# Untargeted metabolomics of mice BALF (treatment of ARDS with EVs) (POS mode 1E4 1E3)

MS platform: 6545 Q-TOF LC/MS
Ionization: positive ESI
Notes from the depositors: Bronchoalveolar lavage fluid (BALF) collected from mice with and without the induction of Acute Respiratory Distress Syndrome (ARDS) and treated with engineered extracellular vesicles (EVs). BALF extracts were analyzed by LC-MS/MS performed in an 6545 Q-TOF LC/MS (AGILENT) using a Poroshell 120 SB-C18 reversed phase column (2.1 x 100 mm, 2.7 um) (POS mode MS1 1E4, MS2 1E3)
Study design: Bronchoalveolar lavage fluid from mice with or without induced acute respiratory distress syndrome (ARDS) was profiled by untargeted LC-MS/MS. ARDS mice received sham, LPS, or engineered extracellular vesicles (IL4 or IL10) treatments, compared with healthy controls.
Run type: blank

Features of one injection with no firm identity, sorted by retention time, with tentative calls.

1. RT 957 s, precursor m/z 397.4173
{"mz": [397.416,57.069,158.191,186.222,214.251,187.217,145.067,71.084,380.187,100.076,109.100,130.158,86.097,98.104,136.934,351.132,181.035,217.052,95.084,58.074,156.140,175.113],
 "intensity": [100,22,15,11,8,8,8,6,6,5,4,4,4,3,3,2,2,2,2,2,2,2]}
Ion C25H53N2O+, likely [M+H]+ of C25H52N2O; structure open. Class: Organic carbonic acids and derivatives. A better scan would help confirm this. (p = 0.87).
Possible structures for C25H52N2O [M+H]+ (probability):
- 0.17 CCCCCCCCCCCCCCCCNC(=O)NCCCCCCCC (in silico)
- 0.03 1,1,3-tris(2-ethylhexyl)urea, CCCCC(CC)CNC(=O)N(CC(CC)CCCC)CC(CC)CCCC
- 0.80 other
Fragment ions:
- 397.416 = C25H53N2O+ precursor
- 187.217 = C11H27N2+
- 186.222 = C12H28N+
- 158.191 = C10H24N+
- 130.158 = C8H20N+
- 109.100 = C8H13+
- 100.076 = C5H10NO+
- 95.084 = C7H11+
- 86.097 = C5H12N+
- 71.084 = C5H11+
- 57.069 = C4H9+

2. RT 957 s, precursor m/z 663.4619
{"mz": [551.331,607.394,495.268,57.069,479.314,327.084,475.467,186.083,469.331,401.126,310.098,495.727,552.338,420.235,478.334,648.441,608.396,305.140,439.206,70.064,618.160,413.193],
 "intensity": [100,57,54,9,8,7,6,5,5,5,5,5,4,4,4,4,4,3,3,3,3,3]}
Tentatively Tris(2,4-di-tert-butylphenyl)phosphate, CC(C)(C)c1ccc(OP(=O)(Oc2ccc(C(C)(C)C)cc2C(C)(C)C)Oc2ccc(C(C)(C)C)cc2C(C)(C)C)c(C(C)(C)C)c1 (C42H63O4P, [M+H]+). A better scan would help confirm this. (p = 0.61).
Possible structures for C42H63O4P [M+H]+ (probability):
- 0.61 Tris(2,4-di-tert-butylphenyl)phosphate, CC(C)(C)c1ccc(OP(=O)(Oc2ccc(C(C)(C)C)cc2C(C)(C)C)Oc2ccc(C(C)(C)C)cc2C(C)(C)C)c(C(C)(C)C)c1
- 0.03 tris(3,5-ditert-butylphenyl) phosphate, CC(C)(C)c1cc(OP(=O)(Oc2cc(C(C)(C)C)cc(C(C)(C)C)c2)Oc2cc(C(C)(C)C)cc(C(C)(C)C)c2)cc(C(C)(C)C)c1
- 0.36 other
Fragment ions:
- 607.394 = C38H56O4P+ loss of C4H8
- 551.331 = C34H48O4P+ loss of C8H16
- 495.268 = C30H40O4P+ loss of C12H24
- 57.069 = C4H9+

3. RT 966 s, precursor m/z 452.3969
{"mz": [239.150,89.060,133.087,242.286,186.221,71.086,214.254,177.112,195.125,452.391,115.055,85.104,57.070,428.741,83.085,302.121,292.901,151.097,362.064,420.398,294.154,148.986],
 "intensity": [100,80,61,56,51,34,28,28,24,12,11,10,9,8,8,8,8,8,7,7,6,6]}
Best ion formula, uncertain: C24H54NO6+. Class: Organooxygen compounds. (p = 0.75).
Fragment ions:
- 452.391 = C24H54NO6+ precursor
- 242.286 = C16H36N+
- 239.150 = C10H23O6+
- 214.254 = C14H32N+
- 186.221 = C12H28N+
- 151.097 = C6H15O4+
- 115.055 = C9H7+
- 83.085 = C6H11+
- 71.086 = C5H11+
- 57.070 = C4H9+

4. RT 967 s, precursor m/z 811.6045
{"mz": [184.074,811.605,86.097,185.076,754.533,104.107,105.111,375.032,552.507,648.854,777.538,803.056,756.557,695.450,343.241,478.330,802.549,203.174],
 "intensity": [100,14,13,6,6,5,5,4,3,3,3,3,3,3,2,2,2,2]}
Not annotated.

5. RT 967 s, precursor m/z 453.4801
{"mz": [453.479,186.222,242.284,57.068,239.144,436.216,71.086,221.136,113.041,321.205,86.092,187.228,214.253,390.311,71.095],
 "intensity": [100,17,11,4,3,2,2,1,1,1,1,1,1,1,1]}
[M+H]+ of C29H60N2O; a weak lead is 1-dodecyl-3-hexadecylurea, CCCCCCCCCCCCCCCCNC(=O)NCCCCCCCCCCCC or something close to it. Class: Organic carbonic acids and derivatives. (p = 0.52).
Possible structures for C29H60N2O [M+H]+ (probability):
- 0.44 1-dodecyl-3-hexadecylurea, CCCCCCCCCCCCCCCCNC(=O)NCCCCCCCCCCCC
- 0.03 3-dodecyl-1,1-dioctylurea, CCCCCCCCCCCCNC(=O)N(CCCCCCCC)CCCCCCCC
- 0.53 other
Fragment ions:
- 453.479 = C29H61N2O+ precursor
- 242.284 = C16H36N+
- 186.222 = C12H28N+
- 71.086 = C5H11+

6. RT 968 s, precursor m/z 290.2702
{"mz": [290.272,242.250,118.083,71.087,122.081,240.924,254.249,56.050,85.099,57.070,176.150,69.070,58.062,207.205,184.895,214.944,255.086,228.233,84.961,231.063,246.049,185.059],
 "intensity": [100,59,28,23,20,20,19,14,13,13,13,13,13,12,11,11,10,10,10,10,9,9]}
Precursor loses 2 H2O to 254.249.

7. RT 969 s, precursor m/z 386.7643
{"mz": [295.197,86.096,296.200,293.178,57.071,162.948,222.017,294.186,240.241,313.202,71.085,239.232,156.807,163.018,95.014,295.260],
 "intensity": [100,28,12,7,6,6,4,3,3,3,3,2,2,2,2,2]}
Unassigned.

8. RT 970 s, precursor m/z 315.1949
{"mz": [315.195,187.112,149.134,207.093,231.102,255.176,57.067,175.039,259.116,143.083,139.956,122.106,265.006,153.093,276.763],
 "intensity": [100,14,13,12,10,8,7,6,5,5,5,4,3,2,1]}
[M+H]+ of C20H26O3; a weak lead is CC(C)c1ccc2c(c1)C(=O)CC1C(C)(C(=O)O)CCCC21C or something close to it. A better scan would help confirm this. (p = 0.63).
Possible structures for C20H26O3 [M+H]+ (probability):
- 0.36 CC(C)c1ccc2c(c1)C(=O)CC1C(C)(C(=O)O)CCCC21C
- 0.04 CC(C)c1ccc2c(c1)C(=O)CC1C(C)(OC=O)CCCC21C
- 0.60 other
Fragment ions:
- 315.195 = C20H27O3+ precursor
- 255.176 = C18H23O+ loss of C2H4O2
- 231.102 = C14H15O3+ loss of C6H12
- 187.112 = C13H15O+ loss of C7H12O2
- 175.039 = C10H7O3+ loss of C10H20
- 149.134 = C11H17+ loss of C9H10O3

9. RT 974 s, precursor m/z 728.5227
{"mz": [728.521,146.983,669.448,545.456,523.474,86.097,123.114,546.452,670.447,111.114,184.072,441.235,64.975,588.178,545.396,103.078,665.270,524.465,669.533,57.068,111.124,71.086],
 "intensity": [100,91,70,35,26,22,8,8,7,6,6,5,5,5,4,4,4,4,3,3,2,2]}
Ion C38H76NNaO8P+, likely [M+Na]+ of C38H76NO8P; structure open. Class: Glycerophospholipids. (p = 0.73).
Fragment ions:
- 728.521 = C38H76NNaO8P+ precursor
- 670.447 = C34H66NNaO8P+ loss of C4H10
- 669.448 = C35H67NaO8P+ loss of C3H9N
- 546.452 = C32H61NNaO4+ loss of C6H15O4P
- 441.235 = C21H39NaO6P+
- 86.097 = C5H12N+

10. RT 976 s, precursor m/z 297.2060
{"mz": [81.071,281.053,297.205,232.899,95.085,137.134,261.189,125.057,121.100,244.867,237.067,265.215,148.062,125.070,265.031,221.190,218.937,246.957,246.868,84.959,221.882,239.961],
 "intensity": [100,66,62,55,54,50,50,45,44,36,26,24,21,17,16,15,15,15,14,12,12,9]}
Ion formula C15H30NaO4+; adduct and structure open. This ion alone may not settle the call.

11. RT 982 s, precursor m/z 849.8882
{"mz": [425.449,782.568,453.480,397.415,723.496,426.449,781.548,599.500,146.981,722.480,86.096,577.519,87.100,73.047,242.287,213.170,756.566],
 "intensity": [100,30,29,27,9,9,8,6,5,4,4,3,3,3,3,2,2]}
[2M+H]+ of C27H56N2O; a weak lead is 1-dodecyl-3-tetradecylurea, CCCCCCCCCCCCCCNC(=O)NCCCCCCCCCCCC or something close to it. Class: Organic carbonic acids and derivatives. This ion alone may not settle the call. (p = 0.65).
Fragment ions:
- 453.480 = C29H61N2O+
- 425.449 = C27H57N2O+
- 397.415 = C25H53N2O+

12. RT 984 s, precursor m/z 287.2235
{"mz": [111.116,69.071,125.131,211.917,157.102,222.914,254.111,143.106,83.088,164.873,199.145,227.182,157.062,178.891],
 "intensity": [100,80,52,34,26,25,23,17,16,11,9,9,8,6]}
Likely 2,2,4-Trimethyl-1,3-pentadienol diisobutyrate, CC(C)C(=O)OCC(C)(C)C(OC(=O)C(C)C)C(C)C (C16H30O4, [M+H]+). Class: Carboxylic acids and derivatives. (p = 0.84).
Possible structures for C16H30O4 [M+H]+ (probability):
- 0.84 2,2,4-Trimethyl-1,3-pentadienol diisobutyrate, CC(C)C(=O)OCC(C)(C)C(OC(=O)C(C)C)C(C)C
- 0.16 other
Fragment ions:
- 157.102 = C12H13+ loss of C4H18O4
- 143.106 = C8H15O2+ loss of C8H16O2
- 125.131 = C9H17+ loss of C7H14O4
- 111.116 = C8H15+ loss of C8H16O4
- 69.071 = C5H9+

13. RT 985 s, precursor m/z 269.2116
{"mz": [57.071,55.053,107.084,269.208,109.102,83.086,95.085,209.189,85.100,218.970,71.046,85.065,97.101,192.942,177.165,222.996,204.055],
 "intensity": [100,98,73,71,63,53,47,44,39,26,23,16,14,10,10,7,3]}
Precursor loses C2H4O2 to 209.189. Ranked ion formulas (unconfirmed): C16H29O3+ (score 0.85, explains 81%). Assuming C16H29O3+: peaks explained: 209.189 C14H25O+, 177.165 C13H21+, 109.102 C8H13+, 107.084 C8H11+, 97.101 C7H13+, 95.085 C7H11+, 85.100 C6H13+, 85.065 C5H9O+, 83.086 C6H11+, 57.071 C4H9+, 55.053 C4H7+. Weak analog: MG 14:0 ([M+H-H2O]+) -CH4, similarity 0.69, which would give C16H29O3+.

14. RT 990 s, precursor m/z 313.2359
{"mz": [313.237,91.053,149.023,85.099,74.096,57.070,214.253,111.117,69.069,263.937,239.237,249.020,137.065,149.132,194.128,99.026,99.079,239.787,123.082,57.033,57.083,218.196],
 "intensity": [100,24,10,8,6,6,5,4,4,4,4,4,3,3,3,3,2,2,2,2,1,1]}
Unassigned.

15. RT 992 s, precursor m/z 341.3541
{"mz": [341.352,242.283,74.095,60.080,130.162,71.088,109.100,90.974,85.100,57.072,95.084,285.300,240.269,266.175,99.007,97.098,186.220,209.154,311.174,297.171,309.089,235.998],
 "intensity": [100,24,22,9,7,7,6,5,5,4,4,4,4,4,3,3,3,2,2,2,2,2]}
Ranked ion formulas (unconfirmed): C21H45N2O+ (score 0.32, explains 50%).

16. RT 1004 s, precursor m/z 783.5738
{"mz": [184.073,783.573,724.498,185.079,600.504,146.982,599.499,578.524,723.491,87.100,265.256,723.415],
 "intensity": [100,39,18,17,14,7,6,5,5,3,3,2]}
Best ion formula, uncertain: C42H82NNaO8P+. The selected precursor is its M+1 isotope peak. (p = 0.82)

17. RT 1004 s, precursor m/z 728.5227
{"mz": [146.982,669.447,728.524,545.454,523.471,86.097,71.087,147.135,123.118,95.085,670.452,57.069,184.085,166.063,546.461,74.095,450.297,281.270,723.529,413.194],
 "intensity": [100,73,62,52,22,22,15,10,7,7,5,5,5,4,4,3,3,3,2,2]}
Ion C38H76NNaO8P+, likely [M+Na]+ of C38H76NO8P; structure open. Class: Glycerophospholipids. (p = 0.73).
Fragment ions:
- 728.524 = C38H76NNaO8P+ precursor
- 669.447 = C35H67NaO8P+ loss of C3H9N
- 146.982 = C2H5NaO4P+
- 123.118 = C9H15+
- 86.097 = C5H12N+
- 71.087 = C5H11+
- 57.069 = C4H9+

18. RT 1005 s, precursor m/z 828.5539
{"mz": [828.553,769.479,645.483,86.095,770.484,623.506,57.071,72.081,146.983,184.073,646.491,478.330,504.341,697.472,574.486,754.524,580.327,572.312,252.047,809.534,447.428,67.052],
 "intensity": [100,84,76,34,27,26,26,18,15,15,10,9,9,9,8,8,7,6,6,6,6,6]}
Best ion formula, uncertain: C46H80NNaO8P+. Class: Glycerophospholipids. (p = 0.58).
Fragment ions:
- 828.553 = C46H80NNaO8P+ precursor
- 769.479 = C43H71NaO8P+ loss of C3H9N
- 572.312 = C30H48NNaO6P+
- 146.983 = C2H5NaO4P+
- 86.095 = C5H12N+
- 72.081 = C4H10N+
- 57.071 = C4H9+

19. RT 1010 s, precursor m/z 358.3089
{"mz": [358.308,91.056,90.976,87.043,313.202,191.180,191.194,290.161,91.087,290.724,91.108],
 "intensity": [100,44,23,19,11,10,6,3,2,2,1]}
Best ion formula, uncertain: C22H41NNaO+. This ion alone may not settle the call.

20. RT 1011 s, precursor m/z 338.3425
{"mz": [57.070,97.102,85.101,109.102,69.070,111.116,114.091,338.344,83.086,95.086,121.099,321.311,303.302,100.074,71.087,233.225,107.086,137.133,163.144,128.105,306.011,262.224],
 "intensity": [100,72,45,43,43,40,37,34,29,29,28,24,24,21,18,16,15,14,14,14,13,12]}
Tentatively the lipid FA 22:1 amide (C22H43NO, [M+H]+). (p = 0.56).
Fragment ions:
- 338.344 = C22H44NO+ precursor
- 303.302 = C22H39+ loss of H2O + NH3
- 137.133 = C10H17+
- 114.091 = C6H12NO+
- 111.116 = C8H15+
- 109.102 = C8H13+
- 107.086 = C8H11+
- 100.074 = C5H10NO+
- 97.102 = C7H13+
- 95.086 = C7H11+
- 85.101 = C6H13+
- 83.086 = C6H11+
- 71.087 = C5H11+
- 69.070 = C5H9+
- 57.070 = C4H9+

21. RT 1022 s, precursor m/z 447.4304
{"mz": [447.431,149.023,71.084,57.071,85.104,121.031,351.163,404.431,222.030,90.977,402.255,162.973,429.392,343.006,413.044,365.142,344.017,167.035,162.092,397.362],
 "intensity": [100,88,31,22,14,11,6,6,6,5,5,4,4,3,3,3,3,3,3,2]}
Ion formula C27H56N2NaO+; adduct and structure open. This ion alone may not settle the call.

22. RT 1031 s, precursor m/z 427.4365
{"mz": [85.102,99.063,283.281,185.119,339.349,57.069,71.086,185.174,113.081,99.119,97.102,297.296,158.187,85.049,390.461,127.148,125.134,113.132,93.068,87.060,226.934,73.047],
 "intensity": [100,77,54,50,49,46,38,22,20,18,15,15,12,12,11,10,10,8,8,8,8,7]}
Unknown.
